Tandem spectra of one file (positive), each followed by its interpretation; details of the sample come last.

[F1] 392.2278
[57.0699, 108] C4H9+; [71.0853, 114] C5H11+; [72.0888, 51]; [88.1119, 101]; [97.0648, 58] C6H9O+; [99.0439, 56] C5H7O2+; [113.0599, 52] C6H9O2+; [121.9681, 37]; [123.0803, 44] C8H11O+; [149.0230, 999] C8H5O3+; [150.0266, 403]; [156.8587, 48]; [167.0344, 74] C8H7O4+; [168.0370, 83]; [269.9698, 41]; [282.2809, 42]
Interpretation: Tentative composition C18H34NO8+. This spectrum alone may not be enough to confirm it. The spectrum may be mixed. Observed at 15.2 min. Collision energy 30.

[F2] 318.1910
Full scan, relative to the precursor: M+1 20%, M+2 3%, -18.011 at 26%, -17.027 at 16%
[64.9445, 642]; [97.0647, 717] C6H9O+; [99.0438, 999] C5H7O2+; [101.0602, 751] C5H9O2+; [113.0592, 678] C6H9O2+; [124.9414, 601]
Interpretation: Tentative composition C15H28NO6+. Observed at 15.2 min. Collision energy 30.

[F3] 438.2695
[89.0596, 606] C4H9O2+; [98.0245, 442]; [129.9837, 441]; [133.0857, 999] C6H13O3+; [164.9133, 515]; [239.1491, 667] C10H23O6+
Interpretation: Tentative composition C20H40NO9+. Another ion of the same compound would help confirm this. The spectrum may be mixed. Observed at 15.2 min. Collision energy 30.

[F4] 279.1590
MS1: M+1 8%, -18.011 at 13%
[149.0229, 999] C8H5O3+; [174.2135, 90]; [261.2536, 105]
Interpretation: C16H23O4+; most likely C16H22O4 as [M+H]+. No structure assigned. Class: Benzene and substituted derivatives. Observed at 15.3 min. Collision energy 30.
Structure candidates for C16H22O4 [M+H]+, most likely first: Dibutyl phthalate, CCCCOC(=O)c1ccccc1C(=O)OCCCC: 0.26; Octyl hydrogen phthalate, CCCCCCCCOC(=O)c1ccccc1C(=O)O: 0.04; Diisobutyl phthalate, CC(C)COC(=O)c1ccccc1C(=O)OCC(C)C: 0.04; MEHP, CCCCC(CC)COC(=O)c1ccccc1C(=O)O: 0.03; none of these: 0.63

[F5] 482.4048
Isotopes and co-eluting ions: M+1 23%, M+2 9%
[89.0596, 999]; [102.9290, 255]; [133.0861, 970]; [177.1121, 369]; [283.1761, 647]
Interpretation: Tentatively CCCCCCCCCCCCCOCCOCCOCCOCCOCCOCCO or a related isomer (C25H52O7, [M+NH4]+). Class: Organooxygen compounds. Observed at 15.2 min. Collision energy 30.
Structure candidates for C25H52O7 [M+NH4]+, most likely first: CCCCCCCCCCCCCOCCOCCOCCOCCOCCOCCO: 0.45; none of these: 0.55

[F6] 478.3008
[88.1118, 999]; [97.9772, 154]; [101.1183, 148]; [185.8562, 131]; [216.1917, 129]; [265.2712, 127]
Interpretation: Small ions: 88.1118 C5H14N+. Tentative formulas, best first: C23H44NO9+, score 0.11. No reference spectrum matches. The spectrum may be mixed. Observed at 15.2 min. Collision energy 30.

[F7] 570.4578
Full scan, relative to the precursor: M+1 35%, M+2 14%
[65.0950, 177]; [89.0594, 999] C4H9O2+; [91.8926, 208]; [133.0857, 991] C6H13O3+; [177.1133, 289]; [287.9160, 178]; [316.8325, 206]; [515.5133, 211]
Interpretation: Tentative composition C29H64NO9+. This scan alone may not settle the call. Observed at 15.2 min. Collision energy 30.

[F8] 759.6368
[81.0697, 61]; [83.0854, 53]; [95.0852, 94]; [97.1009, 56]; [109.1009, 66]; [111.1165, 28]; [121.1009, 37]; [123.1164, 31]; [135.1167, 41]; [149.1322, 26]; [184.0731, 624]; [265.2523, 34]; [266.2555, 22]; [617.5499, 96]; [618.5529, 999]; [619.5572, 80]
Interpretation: Tentative composition C43H88N2O6P+. The spectrum may be mixed. Observed at 15.2 min. Collision energy 30.

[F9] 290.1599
[122.0085, 314] C2H4NO5+; [127.0750, 410] C7H11O2+; [169.0858, 999] C9H13O3+; [178.1006, 305]; [227.1271, 406] C12H19O4+ (loss of CH5NO2)
Interpretation: Composition C13H24NO6+; not identified further. This scan alone may not settle the call. The spectrum may be mixed. Observed at 15.2 min. Collision energy 30.
Structure candidates for C13H23NO6 [M+H]+, most likely first: diethyl 2-[(2S)-4-methyl-1-nitropentan-2-yl]propanedioate, CCOC(=O)C(C(=O)OCC)C(CC(C)C)C[N+](=O)[O-]: 0.15; none of these: 0.85

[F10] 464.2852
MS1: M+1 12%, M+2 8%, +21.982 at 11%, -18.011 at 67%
[74.0962, 999] C4H12N+; [88.1118, 505] C5H14N+; [101.1032, 286]; [102.1272, 325] C6H16N+; [132.0356, 357]
Interpretation: Tentative composition C22H42NO9+. Another ion of the same compound would help confirm this. Observed at 15.2 min. Collision energy 30.

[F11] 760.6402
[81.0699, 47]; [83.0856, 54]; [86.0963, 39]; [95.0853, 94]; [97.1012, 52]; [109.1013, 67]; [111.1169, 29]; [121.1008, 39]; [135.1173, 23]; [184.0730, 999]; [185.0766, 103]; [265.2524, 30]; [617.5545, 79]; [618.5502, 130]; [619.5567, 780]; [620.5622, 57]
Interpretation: Lipid SM 38:1;O2 (C43H87N2O6P, [M+H]+); chains and positions are not fixed. What was isolated is the M+1 isotope of that ion. The spectrum may be mixed. Observed at 15.2 min. Collision energy 30.

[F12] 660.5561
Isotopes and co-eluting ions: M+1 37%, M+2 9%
[70.0890, 132]; [81.0698, 262] C6H9+; [83.0852, 149] C6H11+; [93.0699, 146] C7H9+; [95.0857, 167] C7H11+; [97.1015, 120] C7H13+; [109.1012, 192] C8H13+; [121.1016, 169] C9H13+; [131.0849, 147] C10H11+; [133.1004, 145] C10H13+; [135.1171, 147] C10H15+; [135.8294, 133]; [161.1324, 195] C12H17+; [285.7853, 122]; [287.2369, 386] C20H31O+; [337.2769, 203]; [339.2899, 999]; [361.2719, 625] C23H37O3+; [363.2897, 234]; [596.8885, 134]; [625.5241, 156]
Interpretation: Composition C41H74NO5+; not identified further. Observed at 15.2 min. Collision energy 30.

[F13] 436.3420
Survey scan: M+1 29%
[71.0859, 333] C5H11+; [78.9102, 183]; [149.0231, 999] C8H5O3+; [167.0341, 393] C8H7O4+; [206.7797, 273]; [257.2879, 186]; [288.9973, 186]
Interpretation: C26H46NO4+; most likely C26H42O4 as [M+NH4]+. No structure assigned. Class: Benzene and substituted derivatives. Observed at 15.3 min. Collision energy 30.
Structure candidates for C26H42O4 [M+NH4]+, most likely first: Dinonyl phthalate, CCCCCCCCCOC(=O)c1ccccc1C(=O)OCCCCCCCCC: 0.11; Octyl decyl phthalate, CCCCCCCCCCOC(=O)c1ccccc1C(=O)OCCCCCCCC: 0.05; 1-O-heptyl 2-O-undecyl benzene-1,2-dicarboxylate, CCCCCCCCCCCOC(=O)c1ccccc1C(=O)OCCCCCCC: 0.04; bis(2-ethylheptyl) benzene-1,2-dicarboxylate, CCCCCC(CC)COC(=O)c1ccccc1C(=O)OCC(CC)CCCCC: 0.03; none of these: 0.77

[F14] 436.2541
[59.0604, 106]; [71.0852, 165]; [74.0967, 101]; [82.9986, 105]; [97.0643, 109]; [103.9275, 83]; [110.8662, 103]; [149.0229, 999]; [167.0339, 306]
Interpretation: Small ions: 97.0643 C6H9O+, 74.0967 C4H12N+, 71.0852 C5H11+, 59.0604 C2H7N2+. No formula scored well. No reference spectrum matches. The spectrum may be mixed. Observed at 15.2 min. Collision energy 30.

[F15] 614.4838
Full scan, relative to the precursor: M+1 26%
[65.0987, 229]; [89.0595, 999] C4H9O2+; [108.1286, 243]; [133.0860, 914] C6H13O3+; [514.9261, 205]
Interpretation: C31H68NO10+; most likely C31H64O10 as [M+NH4]+. No structure assigned. Observed at 15.2 min. Collision energy 30.
Structure candidates for C31H64O10 [M+NH4]+, most likely first: CCCCCCCCCCCCCOCCOCCOCCOCCOCCOCCOCCOCCOCCO: 0.18; none of these: 0.82

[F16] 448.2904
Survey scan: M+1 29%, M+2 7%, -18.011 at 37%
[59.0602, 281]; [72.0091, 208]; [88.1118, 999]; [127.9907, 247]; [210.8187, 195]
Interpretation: Small ions: 88.1118 C5H14N+, 59.0602 C2H7N2+. No formula scored well. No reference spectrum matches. Observed at 15.2 min. Collision energy 30.

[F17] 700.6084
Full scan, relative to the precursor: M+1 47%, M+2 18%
[113.0592, 999] C6H9O2+; [173.0813, 456] C8H13O4+; [284.7538, 237]; [325.7699, 196]
Interpretation: C41H82NO7+; most likely C41H78O7 as [M+NH4]+. No structure assigned. This scan alone may not settle the call. Observed at 15.2 min. Collision energy 30.

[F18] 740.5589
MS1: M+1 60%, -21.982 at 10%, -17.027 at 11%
[81.0701, 347] C6H9+; [93.0697, 418] C7H9+; [335.2593, 999] C24H33N+•; [349.2739, 702] C22H37O3+; [581.1232, 285]
Interpretation: Tentative composition C42H79NO7P+. Observed at 15.2 min. Collision energy 30.

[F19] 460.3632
[59.0601, 554]; [109.1009, 439] C8H13+; [119.0851, 450] C9H11+; [152.1271, 433]; [159.0655, 999] C7H11O4+; [383.3138, 832] C23H43O4+ (loss of C2H7NO2)
Interpretation: Tentative composition C25H50NO6+. The spectrum may be mixed. Observed at 15.2 min. Collision energy 30.

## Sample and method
Organism: Caenorhabditis elegans
Acquired on: Thermo Orbitrap ID-X Tribrid
Material: whole worms (day 1 adults)
Time: day 1 adult
Genotype: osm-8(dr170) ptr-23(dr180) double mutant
Method: positive mode lipidomics, C18
Medium: NGM plates with OP50, 51 mM NaCl
Run details: sample source: C.Elegans tissue
Study: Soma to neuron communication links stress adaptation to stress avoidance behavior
